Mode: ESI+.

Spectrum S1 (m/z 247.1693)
247.1692   100 (C16H23O2+ (precursor)) | 202.0777   32 | 201.1638   16 (C15H21+ (loss of CH2O2)) | 145.1013   15 (C11H13+ (loss of C5H10O2)) | 159.1169   15 (C12H15+ (loss of C4H8O2)) | 191.1066   10 (C12H15O2+ (loss of C4H8)) | 187.1481   9 (C14H19+ (loss of C2H4O2)) | 219.1741   7 (C15H23O+ (loss of CO)) | 229.1584   7 (C16H21O+ (loss of H2O)) | 173.1324   6 (C13H17+ (loss of C3H6O2)) | 187.1118   6 (C13H15O+ (loss of C3H8O)) | 119.0856   6 (C9H11+ (loss of C7H12O2)) | 124.0869   5 | 205.1225   5 (C13H17O2+ (loss of C3H6)) | 203.0826   5 | 131.0856   4 (C10H11+ (loss of C6H12O2)) | 107.0855   4 (C8H11+ (loss of C8H12O2)) | 163.1118   4 (C11H15O+ (loss of C5H8O)) | 95.0854   4 (C7H11+ (loss of C9H12O2)) | 133.1011   4 (C10H13+ (loss of C6H10O2)) | 173.0961   3 (C12H13O+ (loss of C4H10O)) | 135.1167   3 (C10H15+ (loss of C6H8O2)) | 177.0911   3 (C11H13O2+ (loss of C5H10)) | 121.1013   3 (C9H13+ (loss of C7H10O2)) | 93.0699   3 (C7H9+ (loss of C9H14O2)) | 147.1171   3 (C11H15+ (loss of C5H8O2)) | 161.1323   2 (C12H17+ (loss of C4H6O2)) | 229.1221   2
Which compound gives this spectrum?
The ion is C16H23O2+. (p = 1.00). Retention 592 s.

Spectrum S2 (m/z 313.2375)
202.0777   100 | 249.1848   64 (C16H25O2+ (loss of C2H8O2)) | 263.2006   54 (C17H27O2+ (loss of CH6O2)) | 281.2108   33 (C17H29O3+ (loss of CH4O)) | 95.0855   31 (C7H11+) | 109.1011   27 (C8H13+) | 313.2366   25 (C18H33O4+ (precursor)) | 83.0856   23 (C6H11+) | 249.1489   22 | 81.0699   22 (C6H9+) | 69.0699   21 (C5H9+) | 221.1904   21 (C15H25O+ (loss of C3H8O3)) | 133.1012   19 (C10H13+ (loss of C8H20O4)) | 57.0699   17 (C4H9+) | 299.2209   16 (C17H31O4+ (loss of CH2)) | 203.1799   15 (C15H23+ (loss of C3H10O4)) | 121.1013   15 (C9H13+ (loss of C9H20O4)) | 71.0855   15 (C5H11+) | 147.1171   15 (C11H15+ (loss of C7H18O4)) | 123.1167   15 (C9H15+ (loss of C9H18O4)) | 107.0854   15 (C8H11+) | 135.1170   14 (C10H15+ (loss of C8H18O4)) | 151.1118   14 (C10H15O+ (loss of C8H18O3)) | 97.1012   14 (C7H13+) | 91.0543   13 (C7H7+) | 85.1012   12 (C6H13+) | 93.0699   11 (C7H9+) | 203.0830   11
Best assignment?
The ion is C18H33O4+. (p = 1.00). Retention 603 s.

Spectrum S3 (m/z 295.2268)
202.0777   100 | 295.2262   65 (C18H31O3+ (precursor)) | 193.1223   64 (C12H17O2+ (loss of C6H14O)) | 179.1068   59 (C11H15O2+ (loss of C7H16O)) | 263.2005   43 (C17H27O2+ (loss of CH4O)) | 263.1642   34 | 121.1012   25 (C9H13+ (loss of C9H18O3)) | 95.0855   24 (C7H11+) | 277.2162   22 (C18H29O2+ (loss of H2O)) | 109.1013   19 (C8H13+ (loss of C10H18O3)) | 135.1170   16 (C10H15+ (loss of C8H16O3)) | 123.0804   16 (C8H11O+ (loss of C10H20O2)) | 69.0699   15 (C5H9+) | 137.0962   14 (C9H13O+ (loss of C9H18O2)) | 147.1169   14 (C11H15+ (loss of C7H16O3)) | 133.1013   14 (C10H13+ (loss of C8H18O3)) | 107.0855   13 (C8H11+ (loss of C10H20O3)) | 235.1695   13 (C15H23O2+ (loss of C3H8O)) | 203.0811   13 | 83.0855   12 (C6H11+) | 81.0701   12 (C6H9+) | 149.1326   12 (C11H17+ (loss of C7H14O3)) | 123.1170   11 (C9H15+ (loss of C9H16O3)) | 85.0648   11 (C5H9O+) | 151.1119   11 (C10H15O+ (loss of C8H16O2)) | 245.1903   10 (C17H25O+ (loss of CH6O2)) | 237.1100   10 | 97.1012   10 (C7H13+ (loss of C11H18O3))
Annotation?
The ion is C18H31O3+. (p = 1.00). Retention 592 s.

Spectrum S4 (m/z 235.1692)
235.1692   100 (C15H23O2+ (precursor)) | 202.0777   12 | 179.1066   11 (C11H15O2+ (loss of C4H8)) | 217.1951   6 | 57.0699   5 (C4H9+ (loss of C11H14O2)) | 133.1013   4 (C10H13+ (loss of C5H10O2)) | 189.1639   3 (C14H21+ (loss of CH2O2)) | 109.1012   3 (C8H13+ (loss of C7H10O2)) | 175.1481   3 (C13H19+ (loss of C2H4O2)) | 95.0855   3 (C7H11+ (loss of C8H12O2)) | 121.1010   3 (C9H13+ (loss of C6H10O2)) | 175.1120   3 (C12H15O+ (loss of C3H8O)) | 161.1325   3 (C12H17+ (loss of C3H6O2)) | 147.1167   3 (C11H15+ (loss of C4H8O2)) | 119.0855   3 (C9H11+ (loss of C6H12O2)) | 81.0699   3 (C6H9+ (loss of C9H14O2)) | 135.1167   3 (C10H15+ (loss of C5H8O2)) | 217.1583   3 (C15H21O+ (loss of H2O)) | 107.0856   3 (C8H11+ (loss of C7H12O2)) | 207.1743   2 (C14H23O+ (loss of CO)) | 137.0961   2 (C9H13O+ (loss of C6H10O)) | 203.0824   2 | 123.0806   2 (C8H11O+ (loss of C7H12O)) | 217.1225   1 | 149.1324   1 (C11H17+ (loss of C4H6O2)) | 93.0698   1 (C7H9+ (loss of C8H14O2)) | 105.0698   1 (C8H9+ (loss of C7H14O2)) | 69.0698   1 (C5H9+ (loss of C10H14O2))
Best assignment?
Ion C15H23O2+, likely [M+H]+ of C15H22O2; structure open. (p = 0.90). Retention 590 s.
Candidates for C15H22O2 [M+H]+, with the chance of each: 3,5-Ditert-butyl-4-hydroxybenzaldehyde, CC(C)(C)c1cc(C=O)cc(C(C)(C)C)c1O, p=0.10; 3,5-Di-tert-butylsalicylaldehyde, CC(C)(C)c1cc(C=O)c(O)c(C(C)(C)C)c1, p=0.10; 3,5-Di-tert-butylbenzoic acid, CC(C)(C)c1cc(C(=O)O)cc(C(C)(C)C)c1, p=0.04; not listed, p=0.76

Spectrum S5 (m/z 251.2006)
95.0855   100 (C7H11+ (loss of C9H16O2)) | 202.0777   75 | 67.0542   70 (C5H7+ (loss of C11H20O2)) | 81.0699   69 (C6H9+ (loss of C10H18O2)) | 109.1012   59 (C8H13+ (loss of C8H14O2)) | 251.2012   58 (C16H27O2+ (precursor)) | 201.1637   44 (C15H21+ (loss of CH6O2)) | 135.1168   42 (C10H15+ (loss of C6H12O2)) | 121.1012   38 (C9H13+ (loss of C7H14O2)) | 219.1743   28 (C15H23O+ (loss of CH4O)) | 107.0854   24 (C8H11+ (loss of C8H16O2)) | 123.1169   21 (C9H15+ (loss of C7H12O2)) | 123.0804   21 (C8H11O+ (loss of C8H16O)) | 93.0698   18 (C7H9+ (loss of C9H18O2)) | 137.0960   17 (C9H13O+ (loss of C7H14O)) | 69.0698   17 (C5H9+ (loss of C11H18O2)) | 119.0857   16 (C9H11+ (loss of C7H16O2)) | 133.1013   16 (C10H13+ (loss of C6H14O2)) | 111.0441   15 (C6H7O2+ (loss of C10H20)) | 177.1643   14 (C13H21+ (loss of C3H6O2)) | 145.1011   14 | 233.1537   13 | 173.1322   13 (C13H17+ (loss of C3H10O2)) | 163.1121   13 (C11H15O+ (loss of C5H12O)) | 191.1428   12 (C13H19O+ (loss of C3H8O)) | 83.0856   12 (C6H11+ (loss of C10H16O2)) | 159.1167   12 | 203.0814   11
What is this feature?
Ion C16H27O2+, likely [M+H]+ of C16H26O2; structure open. (p = 0.87). Retention 589 s.
Candidates for C16H26O2 [M+H]+, with the chance of each: Sclareolide, CC1(C)CCCC2(C)C1CCC1(C)OC(=O)CC12, p=0.05; not listed, p=0.95

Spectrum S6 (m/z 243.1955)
202.0777   100 | 109.1011   27 (C8H13+ (loss of C6H14O3)) | 229.1798   26 (C13H25O3+ (loss of CH2)) | 95.0855   26 (C7H11+ (loss of C7H16O3)) | 165.1639   23 (C12H21+ (loss of C2H6O3)) | 203.0812   19 | 193.1587   18 (C13H21O+ (loss of CH6O2)) | 175.1480   17 (C13H19+ (loss of CH8O3)) | 211.1692   13 (C13H23O2+ (loss of CH4O)) | 215.1434   13 | 183.1170   12 | 81.0698   10 (C6H9+ (loss of C8H18O3)) | 225.1272   10 | 83.0854   9 (C6H11+ (loss of C8H16O3)) | 85.0647   9 (C5H9O+ (loss of C9H18O2)) | 183.1739   9 (C12H23O+ (loss of C2H4O2)) | 97.0647   9 (C6H9O+ (loss of C8H18O2)) | 201.1272   9 | 97.1011   8 (C7H13+ (loss of C7H14O3)) | 99.0803   8 (C6H11O+ (loss of C8H16O2)) | 135.1167   8 | 109.0647   8 (C7H9O+ (loss of C7H18O2)) | 123.1166   8 (C9H15+ (loss of C5H12O3)) | 133.1012   8 (C10H13+ (loss of C4H14O3)) | 229.1428   7 | 69.0698   7 (C5H9+ (loss of C9H18O3)) | 159.1165   7 (C12H15+ (loss of C2H12O3)) | 107.0854   7 (C8H11+ (loss of C6H16O3))
What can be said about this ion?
Ion C14H27O3+, likely [M+H]+ of C14H26O3; structure open. (p = 0.86). Retention 592 s.

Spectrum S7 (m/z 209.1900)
209.1900   100 (C14H25O+ (precursor)) | 167.1430   12 (C11H19O+ (loss of C3H6)) | 153.1274   10 (C10H17O+ (loss of C4H8)) | 202.0777   10 | 135.1169   9 (C10H15+ (loss of C4H10O)) | 95.0855   9 (C7H11+ (loss of C7H14O)) | 111.0804   7 (C7H11O+ (loss of C7H14)) | 191.1794   7 (C14H23+ (loss of H2O)) | 125.0961   7 (C8H13O+ (loss of C6H12)) | 83.0491   6 (C5H7O+ (loss of C9H18)) | 109.1011   5 (C8H13+ (loss of C6H12O)) | 69.0698   5 (C5H9+ (loss of C9H16O)) | 121.1012   5 (C9H13+ (loss of C5H12O)) | 107.0855   4 (C8H11+ (loss of C6H14O)) | 81.0698   4 (C6H9+ (loss of C8H16O)) | 149.1326   4 (C11H17+ (loss of C3H8O)) | 83.0855   4 (C6H11+ (loss of C8H14O)) | 97.0647   4 (C6H9O+ (loss of C8H16)) | 93.0698   3 (C7H9+ (loss of C7H16O)) | 57.0699   3 (C4H9+ (loss of C10H16O)) | 139.1117   3 (C9H15O+ (loss of C5H10)) | 177.1273   2 | 149.0960   2 | 123.0804   2 (C8H11O+ (loss of C6H14)) | 111.1168   2 (C8H15+ (loss of C6H10O)) | 123.1168   2 (C9H15+ (loss of C5H10O)) | 85.0647   2 (C5H9O+ (loss of C9H16)) | 67.0542   2 (C5H7+ (loss of C9H18O))
What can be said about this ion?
The ion is C14H25O+. (p = 1.00). Retention 601 s.
Candidates for C14H26O2 [M+H-H2O]+, with the chance of each: 2,4,7,9-Tetramethyl-5-decyne-4,7-diol, CC(C)CC(C)(O)C#CC(C)(O)CC(C)C, p=0.30; not listed, p=0.70

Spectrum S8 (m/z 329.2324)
283.1902   100 (C16H27O4+ (loss of C2H6O)) | 202.0777   60 | 265.1799   42 (C16H25O3+ (loss of C2H8O2)) | 195.1743   29 (C13H23O+ (loss of C5H10O4)) | 247.1691   14 (C16H23O2+ (loss of C2H10O3)) | 237.1853   13 (C15H25O2+ (loss of C3H8O3)) | 95.0854   12 (C7H11+) | 121.1011   10 (C9H13+) | 81.0698   9 (C6H9+) | 297.2058   9 (C17H29O4+ (loss of CH4O)) | 269.1902   9 | 297.1845   8 | 135.1167   8 (C10H15+ (loss of C8H18O5)) | 203.0814   8 | 109.1012   8 (C8H13+) | 133.1013   7 (C10H13+ (loss of C8H20O5)) | 113.0598   7 (C6H9O2+) | 83.0854   7 (C6H11+) | 279.2319   7 | 297.1487   6 | 211.1481   6 (C16H19+ (loss of C2H14O5)) | 149.1323   6 (C11H17+ (loss of C7H16O5)) | 229.1585   6 (C16H21O+ (loss of C2H12O4)) | 149.0961   6 (C10H13O+ (loss of C8H20O4)) | 125.0598   6 (C7H9O2+) | 145.1011   5 (C11H13+ (loss of C7H20O5)) | 97.0647   5 (C6H9O+) | 219.1741   5 (C15H23O+ (loss of C3H10O4))
Annotation?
Ion C18H33O5+, likely [M+H]+ of C18H32O5; structure open. A better scan would help confirm this. (p = 0.83). Retention 597 s.

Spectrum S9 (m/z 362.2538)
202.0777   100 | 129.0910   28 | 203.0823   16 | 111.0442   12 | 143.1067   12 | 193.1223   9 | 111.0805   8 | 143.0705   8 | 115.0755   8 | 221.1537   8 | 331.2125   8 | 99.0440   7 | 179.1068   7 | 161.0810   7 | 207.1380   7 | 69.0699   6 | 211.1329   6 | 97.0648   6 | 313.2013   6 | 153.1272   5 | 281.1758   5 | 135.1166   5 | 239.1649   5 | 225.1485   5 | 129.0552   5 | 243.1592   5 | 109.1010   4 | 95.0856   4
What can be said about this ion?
The ion is C18H36NO6+. A better scan would help confirm this. Retention 600 s.

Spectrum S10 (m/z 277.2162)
277.2160   100 (C18H29O2+ (precursor)) | 202.0777   40 | 93.0698   17 (C7H9+ (loss of C11H20O2)) | 107.0855   14 (C8H11+ (loss of C10H18O2)) | 149.1326   13 (C11H17+ (loss of C7H12O2)) | 121.1011   13 (C9H13+ (loss of C9H16O2)) | 135.1169   12 (C10H15+ (loss of C8H14O2)) | 246.1784   12 | 95.0855   11 (C7H11+ (loss of C11H18O2)) | 81.0699   10 (C6H9+ (loss of C12H20O2)) | 109.1012   9 (C8H13+ (loss of C10H16O2)) | 147.1168   9 (C11H15+ (loss of C7H14O2)) | 133.1011   8 (C10H13+ (loss of C8H16O2)) | 259.2056   8 (C18H27O+ (loss of H2O)) | 161.1325   8 (C12H17+ (loss of C6H12O2)) | 79.0542   8 (C6H7+ (loss of C12H22O2)) | 69.0699   7 (C5H9+) | 83.0854   7 (C6H11+ (loss of C12H18O2)) | 203.0827   7 | 119.0855   5 (C9H11+ (loss of C9H18O2)) | 123.0804   5 (C8H11O+ (loss of C10H18O)) | 217.1595   5 (C15H21O+ (loss of C3H8O)) | 163.1483   5 (C12H19+ (loss of C6H10O2)) | 145.1013   5 (C11H13+ (loss of C7H16O2)) | 105.0698   5 (C8H9+ (loss of C10H20O2)) | 67.0542   5 (C5H7+) | 123.1167   5 (C9H15+ (loss of C9H14O2)) | 99.0803   5 (C6H11O+ (loss of C12H18O))
Which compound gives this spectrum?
The ion is C18H29O2+. (p = 1.00). Retention 599 s.

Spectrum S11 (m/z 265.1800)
265.1796   100 (C16H25O3+ (precursor)) | 202.0777   48 | 195.1743   39 (C13H23O+ (loss of C3H2O2)) | 95.0855   29 (C7H11+ (loss of C9H14O3)) | 109.1011   24 (C8H13+ (loss of C8H12O3)) | 81.0698   23 (C6H9+ (loss of C10H16O3)) | 125.0597   18 (C7H9O2+ (loss of C9H16O)) | 121.1012   16 (C9H13+ (loss of C7H12O3)) | 135.1168   15 (C10H15+ (loss of C6H10O3)) | 123.1168   14 (C9H15+ (loss of C7H10O3)) | 107.0855   12 (C8H11+ (loss of C8H14O3)) | 237.1848   12 (C15H25O2+ (loss of CO)) | 83.0856   12 (C6H11+ (loss of C10H14O3)) | 67.0542   12 (C5H7+ (loss of C11H18O3)) | 93.0698   11 (C7H9+ (loss of C9H16O3)) | 97.0647   11 (C6H9O+ (loss of C10H16O2)) | 69.0698   11 (C5H9+ (loss of C11H16O3)) | 247.1694   10 (C16H23O2+ (loss of H2O)) | 137.0961   9 (C9H13O+ (loss of C7H12O2)) | 149.1322   9 (C11H17+ (loss of C5H8O3)) | 177.1637   8 (C13H21+ (loss of C3H4O3)) | 113.0598   8 (C6H9O2+ (loss of C10H16O)) | 119.0855   8 (C9H11+ (loss of C7H14O3)) | 83.0491   7 (C5H7O+ (loss of C11H18O2)) | 203.0827   7 | 123.0805   7 (C8H11O+ (loss of C8H14O2)) | 159.1171   7 (C12H15+ (loss of C4H10O3)) | 149.0961   7 (C10H13O+ (loss of C6H12O2))
What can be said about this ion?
The ion is C16H25O3+. (p = 0.96). Retention 598 s.

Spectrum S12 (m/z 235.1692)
235.1691   100 (C15H23O2+ (precursor)) | 202.0777   54 | 175.1481   15 (C13H19+ (loss of C2H4O2)) | 107.0855   14 (C8H11+ (loss of C7H12O2)) | 95.0855   14 (C7H11+ (loss of C8H12O2)) | 119.0855   12 (C9H11+ (loss of C6H12O2)) | 217.1954   12 | 161.1324   12 (C12H17+ (loss of C3H6O2)) | 121.1012   12 (C9H13+ (loss of C6H10O2)) | 123.0806   12 (C8H11O+ (loss of C7H12O)) | 217.1586   11 (C15H21O+ (loss of H2O)) | 133.1011   11 (C10H13+ (loss of C5H10O2)) | 109.1012   10 (C8H13+ (loss of C7H10O2)) | 81.0698   10 (C6H9+ (loss of C9H14O2)) | 175.1119   10 (C12H15O+ (loss of C3H8O)) | 189.1637   10 (C14H21+ (loss of CH2O2)) | 147.1167   10 (C11H15+ (loss of C4H8O2)) | 207.1742   8 (C14H23O+ (loss of CO)) | 93.0698   8 (C7H9+ (loss of C8H14O2)) | 203.0828   7 | 217.1225   7 | 109.0647   6 (C7H9O+ (loss of C8H14O)) | 135.1167   6 (C10H15+ (loss of C5H8O2)) | 179.1067   6 (C11H15O2+ (loss of C4H8)) | 69.0698   6 (C5H9+ (loss of C10H14O2)) | 123.1168   6 (C9H15+ (loss of C6H8O2)) | 83.0854   5 (C6H11+ (loss of C9H12O2)) | 199.1480   5 (C15H19+ (loss of 2 H2O))
Annotation?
Ion C15H23O2+, likely [M+H]+ of C15H22O2; structure open. (p = 1.00). Retention 596 s.
Candidates for C15H22O2 [M+H]+, with the chance of each: Valerenic acid, CC(=CC1CCC(C)C2CCC(C)=C12)C(=O)O, p=0.16; CC1CCC2C(C(=O)O)=CC3CC(C)(C)CC132, p=0.04; not listed, p=0.80

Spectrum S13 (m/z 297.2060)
297.2062   100 (C17H29O4+ (precursor)) | 202.0777   77 | 109.1011   51 (C8H13+ (loss of C9H16O4)) | 223.1691   50 (C14H23O2+ (loss of C3H6O2)) | 279.2318   48 | 123.1169   40 (C9H15+ (loss of C8H14O4)) | 265.1796   34 (C16H25O3+ (loss of CH4O)) | 95.0855   27 (C7H11+) | 247.1692   27 (C16H23O2+ (loss of CH6O2)) | 71.0855   24 (C5H11+) | 149.0960   24 (C10H13O+ (loss of C7H16O3)) | 85.1011   24 (C6H13+) | 219.1744   23 (C15H23O+ (loss of C2H6O3)) | 121.1013   23 (C9H13+ (loss of C8H16O4)) | 137.0960   22 (C9H13O+ (loss of C8H16O3)) | 83.0854   22 (C6H11+) | 137.1326   22 (C10H17+ (loss of C7H12O4)) | 135.1169   21 (C10H15+ (loss of C7H14O4)) | 179.1794   19 (C13H23+ (loss of C4H6O4)) | 153.0908   18 (C9H13O2+ (loss of C8H16O2)) | 57.0699   18 (C4H9+) | 237.1275   18 | 279.1958   17 (C17H27O3+ (loss of H2O)) | 149.1326   17 (C11H17+ (loss of C6H12O4)) | 69.0699   17 (C5H9+) | 177.1637   14 (C13H21+ (loss of C4H8O4)) | 165.1637   14 (C12H21+ (loss of C5H8O4)) | 111.0806   14 (C7H11O+ (loss of C10H18O3))
What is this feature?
Ion C17H29O4+, likely [M+H]+ of C17H28O4; structure open. (p = 0.75). Retention 591 s.

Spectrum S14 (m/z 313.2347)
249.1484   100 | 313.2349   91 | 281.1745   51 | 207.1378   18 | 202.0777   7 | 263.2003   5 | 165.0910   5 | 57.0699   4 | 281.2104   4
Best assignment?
Tentative composition C16H34NaO4+. This ion alone may not settle the call. Some main peaks are unassigned, so the spectrum may be mixed. Retention 599 s.

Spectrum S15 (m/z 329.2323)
202.0777   100 | 251.2006   67 (C16H27O2+ (loss of C2H6O3)) | 95.0855   48 (C7H11+) | 135.1169   45 (C10H15+ (loss of C8H18O5)) | 121.1011   44 (C9H13+) | 201.1636   41 (C15H21+ (loss of C3H12O5)) | 81.0699   35 (C6H9+) | 109.1011   30 (C8H13+) | 219.1745   30 (C15H23O+ (loss of C3H10O4)) | 237.2212   25 (C16H29O+ (loss of C2H4O4)) | 219.2108   24 (C16H27+ (loss of C2H6O5)) | 123.1168   23 (C9H15+) | 83.0855   21 (C6H11+) | 67.0542   20 (C5H7+) | 97.1012   18 (C7H13+) | 265.1793   18 (C16H25O3+ (loss of C2H8O2)) | 247.1690   18 (C16H23O2+ (loss of C2H10O3)) | 69.0699   16 (C5H9+) | 311.2595   15 | 137.0964   15 (C9H13O+ (loss of C9H20O4)) | 107.0855   15 (C8H11+) | 119.0857   14 (C9H11+) | 203.1792   14 (C15H23+ (loss of C3H10O5)) | 297.1490   14 | 269.1532   14 | 203.0827   14 | 97.0649   13 (C6H9O+) | 137.1326   13 (C10H17+ (loss of C8H16O5))
Best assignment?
Ion C18H33O5+, likely [M+H]+ of C18H32O5; structure open. (p = 0.86). Retention 590 s.

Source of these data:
Listed for the study as a whole: Synechococcus, environmental samples
Mass spectrometer: Orbitrap Exploris 480
Study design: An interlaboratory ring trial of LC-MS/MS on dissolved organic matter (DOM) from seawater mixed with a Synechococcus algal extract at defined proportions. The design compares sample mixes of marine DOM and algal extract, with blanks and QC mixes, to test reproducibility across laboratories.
This injection: method: Pos mode, MS2, Orbitrap Exploris 480, C18; material: DOM extract with medium algal extract (15 ug)
Dataset: DOM Interlab Ring Trial LCMS - Lab 26
Accession: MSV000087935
